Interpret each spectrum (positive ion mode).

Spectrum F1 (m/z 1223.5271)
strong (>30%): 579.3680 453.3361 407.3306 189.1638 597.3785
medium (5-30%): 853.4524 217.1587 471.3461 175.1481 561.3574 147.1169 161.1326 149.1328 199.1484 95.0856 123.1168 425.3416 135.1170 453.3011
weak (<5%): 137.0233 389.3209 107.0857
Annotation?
Small ions: 161.1326 C12H17+, 149.1328 C11H17+, 147.1169 C11H15+, 135.1170 C10H15+, 123.1168 C9H15+, 95.0856 C7H11+. Observed at 997 s.

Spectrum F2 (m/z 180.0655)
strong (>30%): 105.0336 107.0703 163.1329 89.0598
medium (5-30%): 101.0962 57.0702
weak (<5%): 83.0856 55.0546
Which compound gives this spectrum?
Composition C9H10NO3+; not identified further. Observed at 999 s.

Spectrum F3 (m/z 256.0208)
strong (>30%): 156.0114 [C6H6NO2S+] 256.0210 [C9H10N3O2S2+ precursor]
medium (5-30%): 108.0444 [C6H6NO+] 92.0495 [C6H6N+]
weak (<5%): 101.0168
Which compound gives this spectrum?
[M+H]+ of C9H9N3O2S2; best candidate, uncertain: Sulfathiazole, Nc1ccc(S(=O)(=O)Nc2nccs2)cc1. Class: Benzene and substituted derivatives. Observed at 1001 s.
Candidates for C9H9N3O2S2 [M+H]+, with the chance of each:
  Sulfathiazole, Nc1ccc(S(=O)(=O)Nc2nccs2)cc1: 68%
  other: 32%

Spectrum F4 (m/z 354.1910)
strong (>30%): 137.0599 [C8H9O2+] 153.0547 [C8H9O3+]
medium (5-30%): 142.0863 [C7H12NO2+] 152.0707 [C8H10NO2+] 113.0598 [C6H9O2+] 125.0603 [C7H9O2+] 67.0544 [C5H7+] 131.0705 [C6H11O3+] 138.9530 139.0666
weak (<5%): 217.8242 297.7838 104.1173 229.0066 109.1183 54.0135 87.8892
Which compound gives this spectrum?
Ion formula probably C18H28NO6+. Observed at 1018 s.

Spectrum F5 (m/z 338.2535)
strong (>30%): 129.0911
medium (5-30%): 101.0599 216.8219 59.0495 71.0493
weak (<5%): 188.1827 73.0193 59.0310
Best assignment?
Candidate ion formulas, none certain: C16H36NO6+ (score 0.72, explains 65%). The first would be C16H32O6 as [M+NH4]+. Under C16H36NO6+: fragments: 129.0911 C7H13O2+, 101.0599 C5H9O2+, 71.0493 C4H7O+, 59.0495 C3H7O+. Observed at 1024 s.

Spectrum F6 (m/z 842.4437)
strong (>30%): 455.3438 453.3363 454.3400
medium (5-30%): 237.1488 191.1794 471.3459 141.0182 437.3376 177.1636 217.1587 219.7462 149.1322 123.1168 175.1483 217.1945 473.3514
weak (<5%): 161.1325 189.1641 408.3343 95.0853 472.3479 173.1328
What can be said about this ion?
Small ions: 149.1322 C11H17+, 141.0182 C6H5O4+, 123.1168 C9H15+. Observed at 1039 s.

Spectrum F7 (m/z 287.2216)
strong (>30%): 111.1169 [C8H15+]
medium (5-30%): 69.0700 [C5H9+] 270.9753 272.9565 100.8940 227.1376 212.1343 73.0426 166.9841 84.8710 119.0855 [C9H11+] 84.0542
Annotation?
[M+H]+ of C16H30O4; a weak lead is 2,2,4-Trimethyl-1,3-pentadienol diisobutyrate, CC(C)C(=O)OCC(C)(C)C(OC(=O)C(C)C)C(C)C or something close to it. Class: Carboxylic acids and derivatives. Observed at 1042 s.
Candidates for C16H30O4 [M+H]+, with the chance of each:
  2,2,4-Trimethyl-1,3-pentadienol diisobutyrate, CC(C)C(=O)OCC(C)(C)C(OC(=O)C(C)C)C(C)C: 26%
  other: 74%

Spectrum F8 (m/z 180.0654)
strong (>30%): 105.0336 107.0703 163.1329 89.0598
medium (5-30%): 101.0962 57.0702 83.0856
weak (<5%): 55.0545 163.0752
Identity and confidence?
Composition C9H10NO3+; not identified further. Observed at 1042 s.

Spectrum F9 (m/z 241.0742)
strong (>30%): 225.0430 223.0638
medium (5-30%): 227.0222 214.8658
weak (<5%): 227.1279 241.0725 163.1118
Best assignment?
Reads as siloxane background ion. Observed at 1042 s.

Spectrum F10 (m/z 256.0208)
strong (>30%): 156.0115 [C6H6NO2S+] 256.0210 [C9H10N3O2S2+ precursor]
medium (5-30%): 108.0444 [C6H6NO+] 92.0496 [C6H6N+]
weak (<5%): 101.0169
What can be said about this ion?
[M+H]+ of C9H9N3O2S2; best candidate, uncertain: Sulfathiazole, Nc1ccc(S(=O)(=O)Nc2nccs2)cc1. Observed at 1043 s.
Candidates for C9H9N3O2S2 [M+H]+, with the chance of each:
  Sulfathiazole, Nc1ccc(S(=O)(=O)Nc2nccs2)cc1: 68%
  other: 32%

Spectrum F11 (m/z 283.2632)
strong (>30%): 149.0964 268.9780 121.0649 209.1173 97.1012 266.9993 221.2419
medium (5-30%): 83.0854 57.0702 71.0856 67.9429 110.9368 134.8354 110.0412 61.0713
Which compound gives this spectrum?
Ion formula probably C18H35O2+. Observed at 1061 s.

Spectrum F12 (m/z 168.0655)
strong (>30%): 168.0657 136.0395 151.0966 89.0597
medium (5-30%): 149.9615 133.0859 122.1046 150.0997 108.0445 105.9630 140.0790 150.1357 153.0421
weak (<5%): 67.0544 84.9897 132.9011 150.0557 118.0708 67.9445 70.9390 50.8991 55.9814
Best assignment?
C8H10NO3+; most likely C8H9NO3 as [M+H]+. No structure assigned. Observed at 1073 s.

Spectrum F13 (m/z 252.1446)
strong (>30%): 235.1182 [C10H19O6+ loss of NH3] 169.0348
medium (5-30%): 217.1073 [C10H17O5+ loss of H2O + NH3] 151.0243 [C4H7O6+]
weak (<5%): 235.1561
Which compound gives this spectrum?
Ion formula probably C10H22NO6+. This ion alone may not settle the call. Observed at 1077 s.

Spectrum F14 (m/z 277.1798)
strong (>30%): 277.1799 [C17H25O3+ precursor] 235.1697 [C15H23O2+ loss of C2H2O]
medium (5-30%): 179.1071 [C11H15O2+ loss of C6H10O] 221.1170 [C13H17O3+ loss of C4H8]
weak (<5%): 111.1167 [C8H15+] 110.8567 70.0204
Which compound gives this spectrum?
C17H25O3+; most likely C17H24O3 as [M+H]+. No structure assigned. Observed at 1079 s.
Candidates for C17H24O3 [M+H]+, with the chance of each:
  (3,6-ditert-butyl-2-formylphenyl) acetate, CC(=O)Oc1c(C(C)(C)C)ccc(C(C)(C)C)c1C=O: 9%
  (2,6-ditert-butyl-4-formylphenyl) acetate, CC(=O)Oc1c(C(C)(C)C)cc(C=O)cc1C(C)(C)C: 4%
  CC(=O)OC=C1C=C(C(C)(C)C)C(=O)C(C(C)(C)C)=C1: 3%
  other: 84%

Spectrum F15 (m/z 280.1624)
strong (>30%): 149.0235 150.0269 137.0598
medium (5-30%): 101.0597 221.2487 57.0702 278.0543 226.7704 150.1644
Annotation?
C16H23O4+; most likely C16H22O4 as [M+H]+. No structure assigned. What was isolated is the M+1 isotope of that ion. Observed at 1081 s.

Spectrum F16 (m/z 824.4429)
strong (>30%): 437.3416 [C30H45O2+]
medium (5-30%): 454.3397 285.1850 [C19H25O2+] 453.3357 [C30H45O3+] 191.1795 [C14H23+] 141.0184 [C6H5O4+] 163.1481 [C12H19+] 189.1639 [C14H21+] 255.2103 [C19H27+]
weak (<5%): 95.0855 [C7H11+] 313.2162 [C21H29O2+] 269.2261 [C20H29+] 123.1170 [C9H15+] 121.1012 147.1169 109.1013 159.0290 299.2002
What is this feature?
[M+NH4]+ of C42H62O15; a weak lead is Licorice saponin C2, CC1(C(=O)O)CCC2(C)CCC3(C)C(=C2C1)C=CC1C2(C)CCC(OC4OC(C(=O)O)C(O)C(O)C4OC4OC(C(=O)O)C(O)C(O)C4O)C(C)(C)C2CCC13C or something close to it. Observed at 1085 s.
Candidates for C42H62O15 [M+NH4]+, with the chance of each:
  Licorice saponin C2, CC1(C(=O)O)CCC2(C)CCC3(C)C(=C2C1)C=CC1C2(C)CCC(OC4OC(C(=O)O)C(O)C(O)C4OC4OC(C(=O)O)C(O)C(O)C4O)C(C)(C)C2CCC13C: 30%
  CC1(CO)CC2=C3C=CC4C5(C)CCC(OC6OC(C(=O)O)C(O)C(O)C6OC6OC(C(=O)O)C(O)C(O)C6O)C(C)(C)C5CCC4(C)C3(C)CCC2(C)CC1=O: 4%
  CC1(C(=O)O)CCC2(C)CCC3(C)C(=C2C1)C=CC1C2(C)CC(OC4OC(C(=O)O)C(O)C(O)C4OC4OC(C(=O)O)C(O)C(O)C4O)CC(C)(C)C2CCC13C: 4%
  Uralsaponin W, CC1(C=O)CCC2(C)CCC3(C)C(=CC(=O)C4C5(C)CCC(OC6OC(C(=O)O)C(O)C(O)C6OC6OC(C(=O)O)C(O)C(O)C6O)C(C)(C)C5CCC43C)C2C1: 3%
  other: 59%

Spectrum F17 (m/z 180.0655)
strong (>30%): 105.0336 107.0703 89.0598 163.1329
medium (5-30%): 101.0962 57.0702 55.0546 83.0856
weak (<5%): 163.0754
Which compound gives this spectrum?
Composition C9H10NO3+; not identified further. Observed at 1088 s.

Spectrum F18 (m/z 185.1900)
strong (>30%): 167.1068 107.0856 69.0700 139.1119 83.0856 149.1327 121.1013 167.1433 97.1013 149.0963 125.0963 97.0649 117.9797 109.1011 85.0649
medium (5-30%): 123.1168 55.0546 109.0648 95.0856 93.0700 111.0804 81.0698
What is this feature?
C12H25O+; most likely C12H24O as [M+H]+. No structure assigned. Observed at 1090 s.

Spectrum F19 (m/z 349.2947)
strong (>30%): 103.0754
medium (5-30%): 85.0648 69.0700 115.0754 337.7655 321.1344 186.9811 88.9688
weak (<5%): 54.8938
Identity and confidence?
Candidate ion formulas, none certain: C19H41O5+ (score 0.66, explains 63%). The first would be C19H40O5 as [M+H]+. Under C19H41O5+: fragments: 115.0754 C6H11O2+, 103.0754 C5H11O2+, 85.0648 C5H9O+, 69.0700 C5H9+. Observed at 1092 s.

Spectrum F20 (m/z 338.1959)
strong (>30%): 186.0763 [C8H12NO4+] 108.0444 [C6H6NO+] 135.1169 [C10H15+] 338.1962 [C18H28NO5+ precursor]
medium (5-30%): 168.0658 [C8H10NO3+] 153.1275 [C10H17O+] 154.0501 [C7H8NO3+] 107.0857 [C8H11+] 97.0649 [C6H9O+] 69.0700 [C5H9+] 93.0699 [C7H9+] 95.0856 [C7H11+]
weak (<5%): 79.0542 109.1013 81.0700 140.0705
What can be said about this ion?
C18H28NO5+; most likely C18H27NO5 as [M+H]+. No structure assigned. Observed at 1103 s.

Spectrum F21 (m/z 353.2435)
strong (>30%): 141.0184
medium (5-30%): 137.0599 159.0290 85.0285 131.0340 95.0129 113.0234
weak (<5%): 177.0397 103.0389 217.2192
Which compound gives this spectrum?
Small ions: 141.0184 C6H5O4+, 137.0599 C8H9O2+, 131.0340 C5H7O4+, 113.0234 C5H5O3+, 95.0129 C5H3O2+, 85.0285 C4H5O2+. Observed at 1104 s.

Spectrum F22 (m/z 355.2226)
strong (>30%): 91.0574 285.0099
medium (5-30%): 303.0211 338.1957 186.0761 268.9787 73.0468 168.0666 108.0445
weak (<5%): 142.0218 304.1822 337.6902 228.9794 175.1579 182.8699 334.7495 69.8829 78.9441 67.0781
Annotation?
Composition C18H31N2O5+; not identified further. This ion alone may not settle the call. Some main peaks are unassigned, so the spectrum may be mixed. Observed at 1105 s.

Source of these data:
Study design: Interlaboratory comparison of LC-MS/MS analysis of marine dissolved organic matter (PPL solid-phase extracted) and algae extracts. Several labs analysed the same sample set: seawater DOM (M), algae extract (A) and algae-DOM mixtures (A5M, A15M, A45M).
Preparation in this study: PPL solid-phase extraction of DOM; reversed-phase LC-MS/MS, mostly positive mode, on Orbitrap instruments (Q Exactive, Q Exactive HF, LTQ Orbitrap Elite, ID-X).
Sample: method: laboratory 24; run type: pooled QC
Project: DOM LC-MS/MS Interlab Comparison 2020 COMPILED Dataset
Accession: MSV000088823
